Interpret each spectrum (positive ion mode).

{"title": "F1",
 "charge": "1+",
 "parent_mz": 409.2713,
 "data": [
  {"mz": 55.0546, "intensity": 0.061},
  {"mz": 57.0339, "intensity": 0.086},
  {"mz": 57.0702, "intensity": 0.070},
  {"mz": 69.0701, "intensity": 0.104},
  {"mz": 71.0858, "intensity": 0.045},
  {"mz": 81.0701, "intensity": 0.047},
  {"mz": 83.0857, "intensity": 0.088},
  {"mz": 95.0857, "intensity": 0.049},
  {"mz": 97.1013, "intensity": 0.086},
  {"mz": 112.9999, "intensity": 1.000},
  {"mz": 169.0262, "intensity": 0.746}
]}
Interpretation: Ion C20H42O6P+, likely [M+H]+ of C20H41O6P; structure open. Confidence 0.90. tR 3.8 min.
Candidates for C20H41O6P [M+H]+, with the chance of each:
CCCCCCCCCCCCCCCC1OCC(COP(=O)(O)OC)O1 (in silico), p=0.19
none of these, p=0.81
Peak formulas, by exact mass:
m/z 55.0546 C4H7+
m/z 57.0339 C3H5O+
m/z 57.0702 C4H9+
m/z 69.0701 C5H9+
m/z 71.0858 C5H11+
m/z 81.0701 C6H9+
m/z 83.0857 C6H11+
m/z 95.0857 C7H11+
m/z 97.1013 C7H13+
m/z 112.9999 CH6O4P+
m/z 169.0262 C4H10O5P+

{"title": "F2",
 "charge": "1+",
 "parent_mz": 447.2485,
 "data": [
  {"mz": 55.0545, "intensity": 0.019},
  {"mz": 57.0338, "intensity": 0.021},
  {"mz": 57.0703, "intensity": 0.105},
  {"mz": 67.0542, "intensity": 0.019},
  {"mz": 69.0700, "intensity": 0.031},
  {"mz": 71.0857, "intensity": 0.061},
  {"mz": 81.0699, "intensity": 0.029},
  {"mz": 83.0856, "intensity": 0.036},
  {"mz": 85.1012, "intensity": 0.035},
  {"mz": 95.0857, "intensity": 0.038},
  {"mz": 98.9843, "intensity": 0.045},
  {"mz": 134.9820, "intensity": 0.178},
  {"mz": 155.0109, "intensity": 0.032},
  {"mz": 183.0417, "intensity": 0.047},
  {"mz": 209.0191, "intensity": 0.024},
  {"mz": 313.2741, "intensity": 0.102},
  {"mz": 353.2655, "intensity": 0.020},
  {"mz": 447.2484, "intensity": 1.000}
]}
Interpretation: [M+Na]+ of C20H41O7P; a weak lead is CCCCCCCCCCCCCCCC(=O)OCC(O)COP(=O)(O)OC or something close to it. Likely class: Glycerophospholipids. Confidence 0.52. tR 3.8 min.
Candidates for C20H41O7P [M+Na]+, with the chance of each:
CCCCCCCCCCCCCCCC(=O)OCC(O)COP(=O)(O)OC, p=0.52
CCCCCCCCCCCCCCCC(=O)OC(CO)COP(=O)(O)OC (in silico), p=0.05
none of these, p=0.43
Peak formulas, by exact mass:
m/z 55.0545 C4H7+
m/z 57.0338 C3H5O+
m/z 57.0703 C4H9+
m/z 67.0542 C5H7+
m/z 69.0700 C5H9+
m/z 71.0857 C5H11+
m/z 81.0699 C6H9+
m/z 83.0856 C6H11+
m/z 85.1012 C6H13+
m/z 95.0857 C7H11+
m/z 134.9820 CH5NaO4P+
m/z 209.0191 C4H11NaO6P+
m/z 313.2741 C19H37O3+
m/z 353.2655 C19H38NaO4+ (loss of CH3O3P)
m/z 447.2484 C20H41NaO7P+ precursor

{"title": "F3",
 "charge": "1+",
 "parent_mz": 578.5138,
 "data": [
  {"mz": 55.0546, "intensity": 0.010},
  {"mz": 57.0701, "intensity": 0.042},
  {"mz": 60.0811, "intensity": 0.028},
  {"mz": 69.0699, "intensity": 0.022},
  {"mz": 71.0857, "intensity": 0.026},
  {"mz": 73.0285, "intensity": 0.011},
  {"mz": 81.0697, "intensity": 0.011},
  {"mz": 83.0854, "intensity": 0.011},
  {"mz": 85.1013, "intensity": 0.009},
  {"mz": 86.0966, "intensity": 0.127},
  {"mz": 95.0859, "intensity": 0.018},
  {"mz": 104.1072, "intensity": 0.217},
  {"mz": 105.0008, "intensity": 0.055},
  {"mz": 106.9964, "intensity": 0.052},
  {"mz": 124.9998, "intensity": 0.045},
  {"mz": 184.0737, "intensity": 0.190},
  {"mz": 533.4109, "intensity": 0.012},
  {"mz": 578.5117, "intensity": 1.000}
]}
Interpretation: Small ions: 104.1072 C5H14NO+, 95.0859 C7H11+, 86.0966 C5H12N+, 83.0854 C6H11+, 81.0697 C6H9+, 73.0285 C3H5O2+, 71.0857 C5H11+, 69.0699 C5H9+, 60.0811 C3H10N+, 57.0701 C4H9+. tR 3.8 min.

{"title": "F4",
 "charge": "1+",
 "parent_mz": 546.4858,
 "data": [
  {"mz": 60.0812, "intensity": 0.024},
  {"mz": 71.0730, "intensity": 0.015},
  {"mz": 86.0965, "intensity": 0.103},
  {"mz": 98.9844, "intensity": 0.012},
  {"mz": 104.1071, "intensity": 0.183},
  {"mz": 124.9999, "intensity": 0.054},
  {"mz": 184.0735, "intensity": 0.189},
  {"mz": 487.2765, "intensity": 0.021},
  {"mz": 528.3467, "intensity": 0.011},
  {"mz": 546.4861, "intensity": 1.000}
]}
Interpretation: Small ions: 104.1071 C5H14NO+, 86.0965 C5H12N+, 60.0812 C3H10N+. tR 3.8 min.

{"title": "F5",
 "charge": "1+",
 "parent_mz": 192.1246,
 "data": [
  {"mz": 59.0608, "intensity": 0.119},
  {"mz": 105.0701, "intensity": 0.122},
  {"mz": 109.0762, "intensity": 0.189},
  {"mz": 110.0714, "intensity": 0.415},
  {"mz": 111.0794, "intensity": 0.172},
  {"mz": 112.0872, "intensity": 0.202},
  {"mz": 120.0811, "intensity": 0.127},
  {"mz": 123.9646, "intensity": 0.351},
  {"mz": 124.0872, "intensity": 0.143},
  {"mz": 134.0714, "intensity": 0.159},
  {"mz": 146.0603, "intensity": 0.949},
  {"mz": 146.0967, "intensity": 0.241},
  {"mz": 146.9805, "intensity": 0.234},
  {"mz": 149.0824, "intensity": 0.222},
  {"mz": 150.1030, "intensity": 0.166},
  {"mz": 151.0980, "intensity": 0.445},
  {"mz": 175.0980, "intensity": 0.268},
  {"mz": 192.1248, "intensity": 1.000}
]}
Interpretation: Best ion formula, uncertain: C9H14N5+. Confidence 0.57. tR 3.9 min.
Peak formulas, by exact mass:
m/z 59.0608 C2H7N2+
m/z 109.0762 C6H9N2+ (loss of C3H5N3)
m/z 110.0714 C5H8N3+ (loss of C4H6N2)
m/z 112.0872 C5H10N3+ (loss of C4H4N2)
m/z 124.0872 C6H10N3+ (loss of C3H4N2)
m/z 134.0714 C7H8N3+ (loss of C2H6N2)
m/z 149.0824 C7H9N4+ (loss of C2H5N)
m/z 150.1030 C8H12N3+ (loss of CH2N2)
m/z 151.0980 C7H11N4+ (loss of C2H3N)
m/z 175.0980 C9H11N4+ (loss of NH3)
m/z 192.1248 C9H14N5+ precursor

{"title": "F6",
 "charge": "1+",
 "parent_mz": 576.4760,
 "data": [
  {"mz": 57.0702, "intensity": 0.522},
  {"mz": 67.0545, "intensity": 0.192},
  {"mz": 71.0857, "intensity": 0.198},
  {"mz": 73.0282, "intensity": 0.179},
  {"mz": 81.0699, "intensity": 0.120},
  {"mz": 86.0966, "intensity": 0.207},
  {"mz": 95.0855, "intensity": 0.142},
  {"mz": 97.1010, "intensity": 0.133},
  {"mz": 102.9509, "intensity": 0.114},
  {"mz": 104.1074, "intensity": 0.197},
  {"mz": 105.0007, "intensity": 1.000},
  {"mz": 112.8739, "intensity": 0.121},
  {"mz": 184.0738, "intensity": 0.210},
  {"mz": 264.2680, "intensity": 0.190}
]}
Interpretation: The ion is C34H67KNO3+. Likely class: Sphingolipids. This ion alone may not settle the call. Confidence 0.96. tR 3.9 min.
Peak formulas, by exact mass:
m/z 57.0702 C4H9+
m/z 67.0545 C5H7+
m/z 71.0857 C5H11+
m/z 73.0282 C3H5O2+
m/z 81.0699 C6H9+
m/z 86.0966 C5H12N+
m/z 95.0855 C7H11+
m/z 97.1010 C7H13+
m/z 104.1074 C5H14NO+
m/z 184.0738 C7H15KNO2+
m/z 264.2680 C18H34N+

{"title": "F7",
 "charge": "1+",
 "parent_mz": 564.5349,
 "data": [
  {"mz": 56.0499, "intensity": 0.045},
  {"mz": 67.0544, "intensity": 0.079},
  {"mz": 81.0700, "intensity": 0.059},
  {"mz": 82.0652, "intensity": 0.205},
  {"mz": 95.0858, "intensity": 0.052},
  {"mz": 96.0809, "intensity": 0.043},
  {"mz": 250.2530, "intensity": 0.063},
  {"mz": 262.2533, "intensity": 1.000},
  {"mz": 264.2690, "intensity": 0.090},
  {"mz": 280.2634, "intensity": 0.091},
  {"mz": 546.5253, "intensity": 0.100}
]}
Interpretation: A weak lead: Cer 36:2;O2, C36H69NO3, [M+H]+. Confidence 0.53. tR 3.9 min.
Peak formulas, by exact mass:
m/z 56.0499 C3H6N+
m/z 67.0544 C5H7+
m/z 81.0700 C6H9+
m/z 82.0652 C5H8N+
m/z 95.0858 C7H11+
m/z 96.0809 C6H10N+
m/z 250.2530 C17H32N+
m/z 262.2533 C18H32N+
m/z 264.2690 C18H34N+
m/z 280.2634 C18H34NO+
m/z 546.5253 C36H68NO2+ (loss of H2O)

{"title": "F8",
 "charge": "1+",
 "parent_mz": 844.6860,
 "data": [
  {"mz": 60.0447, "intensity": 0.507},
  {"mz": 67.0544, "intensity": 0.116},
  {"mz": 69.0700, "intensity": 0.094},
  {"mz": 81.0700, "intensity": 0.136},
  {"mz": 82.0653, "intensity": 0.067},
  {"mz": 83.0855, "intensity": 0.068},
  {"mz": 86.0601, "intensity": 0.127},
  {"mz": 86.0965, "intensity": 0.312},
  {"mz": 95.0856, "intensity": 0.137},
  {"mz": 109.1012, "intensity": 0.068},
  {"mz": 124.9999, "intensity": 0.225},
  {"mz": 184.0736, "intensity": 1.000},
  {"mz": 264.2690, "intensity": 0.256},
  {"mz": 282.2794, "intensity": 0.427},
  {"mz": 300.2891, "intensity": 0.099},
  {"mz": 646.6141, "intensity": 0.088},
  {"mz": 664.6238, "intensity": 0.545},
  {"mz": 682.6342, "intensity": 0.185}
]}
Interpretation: Losses from the precursor: C6H10O5 to 682.6342, C6H12O6 to 664.6238. Small ions: 109.1012 C8H13+, 95.0856 C7H11+, 86.0965 C5H12N+, 86.0601 C4H8NO+, 83.0855 C6H11+, 82.0653 C5H8N+, 81.0700 C6H9+, 69.0700 C5H9+, 67.0544 C5H7+, 60.0447 C2H6NO+. tR 3.9 min.

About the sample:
Source: Mus musculus
Mass spectrometer: Q Exactive
Sample: time: 12 days post infection; treatment: Trypanosoma cruzi infection; material: large intestine tissue; setting: 2.5 cm from anus; method: reverse phase C8, positive ESI, Q Exactive Plus, ddMS2; health: Chagas disease
Data set: Mice GIMap Large-Intestine Positive
Accession: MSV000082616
